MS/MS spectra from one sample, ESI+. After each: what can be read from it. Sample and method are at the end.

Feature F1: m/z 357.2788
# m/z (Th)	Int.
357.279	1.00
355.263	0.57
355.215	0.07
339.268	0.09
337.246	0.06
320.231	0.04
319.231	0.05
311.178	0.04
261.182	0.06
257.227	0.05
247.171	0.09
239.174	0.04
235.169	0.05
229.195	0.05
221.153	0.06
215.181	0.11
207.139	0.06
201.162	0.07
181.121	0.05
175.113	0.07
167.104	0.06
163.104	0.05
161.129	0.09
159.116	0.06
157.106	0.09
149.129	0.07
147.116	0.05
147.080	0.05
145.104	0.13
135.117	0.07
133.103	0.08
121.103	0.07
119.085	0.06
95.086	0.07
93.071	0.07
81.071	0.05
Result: The ion is C24H37O2+. It comes off at 351 s.

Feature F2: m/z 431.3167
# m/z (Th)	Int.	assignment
431.314	0.42	precursor
429.309	0.17
429.264	0.07
429.221	0.12
415.323	0.43
414.310	0.23
413.304	1.00	C27H41O3+ loss of H2O
395.281	0.10
392.288	0.05
386.307	0.06
373.269	0.08
369.252	0.06
355.268	0.08
319.231	0.05
301.217	0.09	C20H29O2+ loss of C7H14O2
255.214	0.07
254.197	0.05
241.195	0.05	C18H25+ loss of C9H18O4
239.188	0.09
211.148	0.05	C16H19+
209.132	0.07	C16H17+
189.160	0.09
187.146	0.07
171.117	0.10	C13H15+
159.113	0.08
157.105	0.05
155.106	0.07
147.115	0.05
145.105	0.06
144.106	0.07
135.118	0.07	C10H15+
111.043	0.05	C6H7O2+
107.085	0.09	C8H11+
101.123	0.05
97.100	0.06
86.097	0.06
Result: Best ion formula, uncertain: C27H43O4+. It comes off at 348 s.

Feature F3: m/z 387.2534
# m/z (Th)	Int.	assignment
387.254	1.00	precursor
373.271	0.03
370.245	0.16
369.242	0.72	C24H33O3+ loss of H2O
352.236	0.03
351.233	0.10	C24H31O2+ loss of 2 H2O
333.214	0.06
311.199	0.23
293.192	0.05	C21H25O+ loss of C3H10O3
268.182	0.05
247.169	0.03	C16H23O2+ loss of C8H12O2
233.153	0.04	C15H21O2+ loss of C9H14O2
227.140	0.04
210.141	0.08	C16H18+•
197.130	0.06
195.115	0.05
185.130	0.04
183.173	0.08
183.116	0.10
175.147	0.03
173.132	0.03	C13H17+
173.095	0.12	C12H13O+
171.118	0.08	C13H15+
165.166	0.06
155.087	0.06	C12H11+
145.101	0.04	C11H13+
143.087	0.04
109.103	0.08
97.101	0.03	C7H13+
95.087	0.11
83.087	0.06	C6H11+
Result: The ion is C24H35O4+. A better scan would help confirm this. It comes off at 352 s.

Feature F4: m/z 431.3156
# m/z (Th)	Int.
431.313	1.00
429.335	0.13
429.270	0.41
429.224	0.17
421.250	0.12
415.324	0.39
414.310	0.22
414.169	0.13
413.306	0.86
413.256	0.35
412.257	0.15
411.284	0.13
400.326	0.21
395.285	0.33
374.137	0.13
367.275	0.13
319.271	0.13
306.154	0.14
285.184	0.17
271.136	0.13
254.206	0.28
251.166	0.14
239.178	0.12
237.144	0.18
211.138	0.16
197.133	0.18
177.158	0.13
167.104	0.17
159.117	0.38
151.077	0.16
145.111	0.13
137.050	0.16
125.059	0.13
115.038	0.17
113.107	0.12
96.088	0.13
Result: Precursor loses H2O to 413.306. By mass alone: 159.117 C12H15+, 113.107 C6H13N2+. It comes off at 351 s.

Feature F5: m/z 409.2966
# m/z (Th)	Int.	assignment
407.241	0.12
391.282	0.06
389.266	0.06
374.278	0.09
373.273	0.44	C24H37O3+ loss of 2 H2O
371.257	0.14
357.276	0.12
356.266	0.22
355.263	1.00	C24H35O2+ loss of 3 H2O
337.274	0.07	C21H37O3+ loss of C3H4O2
327.268	0.06	C23H35O+ loss of CH6O4
325.249	0.09
321.213	0.06
309.259	0.06	C23H33+ loss of CH8O5
296.202	0.06
287.179	0.06
275.199	0.08
263.257	0.06
263.137	0.06
257.237	0.07
231.176	0.08
225.177	0.06
215.182	0.07
212.093	0.07
201.164	0.07	C15H21+
195.129	0.09
193.126	0.11
187.116	0.07
185.130	0.07
175.150	0.07
147.115	0.07
119.086	0.08	C9H11+
115.055	0.05	C9H7+
109.104	0.06
97.014	0.05	CH5O5+
81.073	0.07
Result: The ion is C24H41O5+. Class: Steroids and steroid derivatives. A better scan would help confirm this. It comes off at 351 s.
Chance of each structure for C24H40O5 [M+H]+: Muricholic acid, CC(CCC(=O)O)C1CCC2C3C(O)C(O)C4CC(O)CCC4(C)C3CCC12C, p=7% | 1,3,12-Trihydroxycholan-24-oic acid, CC(CCC(=O)O)C1CCC2C3CCC4CC(O)CC(O)C4(C)C3CC(O)C12C, p=3% | cholic acid, CC(CCC(=O)O)C1CCC2C3C(O)CC4CC(O)CCC4(C)C3CC(O)C12C, p=3% | something else, p=87%

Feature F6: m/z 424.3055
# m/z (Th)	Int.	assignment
424.306	0.42	precursor
389.267	0.06
373.274	0.15
372.261	0.20
371.257	1.00	C24H35O3+ loss of 2 H2O + NH3
356.264	0.04
355.260	0.13
354.246	0.07
353.250	0.25
335.236	0.07
245.155	0.04
199.147	0.04
159.116	0.05	C12H15+
Result: [M+NH4]+ of C24H38O5; probably 3-Dehydrocholic acid, CC(CCC(=O)O)C1CCC2C3C(O)CC4CC(=O)CCC4(C)C3CC(O)C12C or a near isomer. Class: Steroids and steroid derivatives. It comes off at 338 s.
Chance of each structure for C24H38O5 [M+NH4]+: 3-Dehydrocholic acid, CC(CCC(=O)O)C1CCC2C3C(O)CC4CC(=O)CCC4(C)C3CC(O)C12C, p=37% | something else, p=63%

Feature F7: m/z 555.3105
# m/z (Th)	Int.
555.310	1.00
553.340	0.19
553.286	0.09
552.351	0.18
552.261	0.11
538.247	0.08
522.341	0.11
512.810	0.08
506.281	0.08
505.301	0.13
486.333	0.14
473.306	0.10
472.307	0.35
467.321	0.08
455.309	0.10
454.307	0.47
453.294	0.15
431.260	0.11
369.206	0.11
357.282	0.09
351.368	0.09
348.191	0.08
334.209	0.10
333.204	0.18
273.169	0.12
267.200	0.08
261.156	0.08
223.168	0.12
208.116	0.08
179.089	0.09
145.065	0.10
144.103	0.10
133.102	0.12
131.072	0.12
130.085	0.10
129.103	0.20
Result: By mass alone: 144.103 C7H14NO2+, 129.103 C6H13N2O+. It comes off at 346 s.

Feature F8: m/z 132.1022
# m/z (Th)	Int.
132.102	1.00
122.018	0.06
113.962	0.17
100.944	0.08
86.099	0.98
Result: Best ion formula, uncertain: C6H14NO2+. A better scan would help confirm this. It comes off at 348 s.

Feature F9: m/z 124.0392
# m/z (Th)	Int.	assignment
124.039	1.00	precursor
113.963	0.02
80.050	0.02	C5H6N+ loss of CO2
Result: [M+H]+ of C6H5NO2; probably nicotinic acid, O=C(O)c1cccnc1 or a near isomer. It comes off at 335 s.
Chance of each structure for C6H5NO2 [M+H]+: nicotinic acid, O=C(O)c1cccnc1, p=40% | Isonicotinic acid, O=C(O)c1ccncc1, p=8% | something else, p=52%

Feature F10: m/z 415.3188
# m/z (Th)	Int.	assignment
413.305	0.21
413.266	0.21
397.311	0.12	C27H41O2+ loss of H2O
396.299	0.07
396.219	0.10
395.271	0.06
381.319	0.07
375.292	0.12
359.290	0.09
358.283	0.17
357.280	1.00	C24H37O2+ loss of C3H6O
356.263	0.06
321.256	0.08
261.185	0.06	C17H25O2+ loss of C10H18O
260.006	0.06
255.150	0.06
249.188	0.06
229.155	0.11
219.174	0.07
213.165	0.08
209.139	0.06
195.137	0.06
177.123	0.06
175.148	0.16	C13H19+
161.132	0.10	C12H17+
159.116	0.13
147.111	0.07
137.132	0.06	C10H17+
135.116	0.10	C10H15+
135.080	0.06
125.095	0.06	C8H13O+
119.086	0.06	C9H11+
95.086	0.07	C7H11+
93.070	0.09	C7H9+
85.031	0.08
83.087	0.09
Result: The ion is C27H43O3+. A better scan would help confirm this. It comes off at 351 s.

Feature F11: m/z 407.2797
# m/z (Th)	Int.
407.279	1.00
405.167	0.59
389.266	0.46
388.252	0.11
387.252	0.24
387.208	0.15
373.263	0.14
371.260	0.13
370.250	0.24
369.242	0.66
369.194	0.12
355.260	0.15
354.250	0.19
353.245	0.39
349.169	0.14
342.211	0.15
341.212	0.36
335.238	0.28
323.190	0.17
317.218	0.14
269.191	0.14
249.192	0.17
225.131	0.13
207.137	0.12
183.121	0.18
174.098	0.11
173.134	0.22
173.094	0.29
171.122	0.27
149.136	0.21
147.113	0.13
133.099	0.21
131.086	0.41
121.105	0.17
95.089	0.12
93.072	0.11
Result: The ion is C24H39O5+. It comes off at 346 s.

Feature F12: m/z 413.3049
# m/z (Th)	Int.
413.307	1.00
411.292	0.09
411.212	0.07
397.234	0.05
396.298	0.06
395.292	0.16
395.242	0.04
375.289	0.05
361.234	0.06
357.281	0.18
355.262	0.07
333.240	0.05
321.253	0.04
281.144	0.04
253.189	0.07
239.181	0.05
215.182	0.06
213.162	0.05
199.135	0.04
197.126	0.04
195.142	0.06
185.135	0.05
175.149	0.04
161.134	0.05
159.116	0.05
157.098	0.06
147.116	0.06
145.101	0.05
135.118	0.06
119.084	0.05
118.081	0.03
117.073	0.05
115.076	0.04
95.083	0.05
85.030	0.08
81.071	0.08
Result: The ion is C27H41O3+. It comes off at 348 s.

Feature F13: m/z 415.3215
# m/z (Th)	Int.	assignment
415.323	0.59	precursor
413.300	0.14
413.260	0.09
399.324	0.07
398.315	0.19
397.310	1.00	C27H41O2+ loss of H2O
395.290	0.15
358.284	0.06
357.278	0.46	C24H37O2+ loss of C3H6O
319.225	0.08
255.215	0.04
253.189	0.06
241.197	0.08
229.199	0.05
227.181	0.06
215.178	0.05
213.161	0.09
201.166	0.05
199.144	0.05
187.155	0.04
175.147	0.04
173.130	0.10
169.100	0.07
161.133	0.11	C12H17+
161.089	0.05
159.113	0.10
155.089	0.05
147.117	0.05	C11H15+
145.097	0.06
133.103	0.06
123.114	0.05
121.100	0.05
119.086	0.08	C9H11+
109.103	0.05
105.070	0.06	C8H9+
81.072	0.05
Result: The ion is C27H43O3+. A better scan would help confirm this. It comes off at 355 s.

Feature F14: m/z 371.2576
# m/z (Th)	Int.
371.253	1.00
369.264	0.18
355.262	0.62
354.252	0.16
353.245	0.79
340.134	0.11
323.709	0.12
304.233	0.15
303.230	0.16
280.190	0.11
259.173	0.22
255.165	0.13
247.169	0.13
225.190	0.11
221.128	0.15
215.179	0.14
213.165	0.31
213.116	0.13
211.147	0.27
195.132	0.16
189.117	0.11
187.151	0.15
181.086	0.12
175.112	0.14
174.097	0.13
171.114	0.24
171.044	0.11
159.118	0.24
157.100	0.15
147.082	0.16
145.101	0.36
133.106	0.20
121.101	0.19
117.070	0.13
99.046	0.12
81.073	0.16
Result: By mass alone: 145.101 C11H13+, 121.101 C9H13+, 117.070 C9H9+. It comes off at 335 s.

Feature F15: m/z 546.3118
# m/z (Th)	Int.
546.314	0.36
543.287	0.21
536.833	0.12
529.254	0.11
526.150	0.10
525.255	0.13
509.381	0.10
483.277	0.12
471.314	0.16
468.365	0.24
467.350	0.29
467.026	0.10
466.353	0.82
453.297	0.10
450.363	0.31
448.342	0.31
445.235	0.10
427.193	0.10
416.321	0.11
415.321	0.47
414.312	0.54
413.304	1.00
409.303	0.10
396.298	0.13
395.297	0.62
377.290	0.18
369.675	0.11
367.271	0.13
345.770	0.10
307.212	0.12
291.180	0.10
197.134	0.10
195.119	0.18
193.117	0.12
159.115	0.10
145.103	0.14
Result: Best ion formula, uncertain: C27H48NO8S+. Another ion of the same compound would help confirm this. It comes off at 348 s.

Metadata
Sample origin: Mus musculus
Acquired on: maXis
Study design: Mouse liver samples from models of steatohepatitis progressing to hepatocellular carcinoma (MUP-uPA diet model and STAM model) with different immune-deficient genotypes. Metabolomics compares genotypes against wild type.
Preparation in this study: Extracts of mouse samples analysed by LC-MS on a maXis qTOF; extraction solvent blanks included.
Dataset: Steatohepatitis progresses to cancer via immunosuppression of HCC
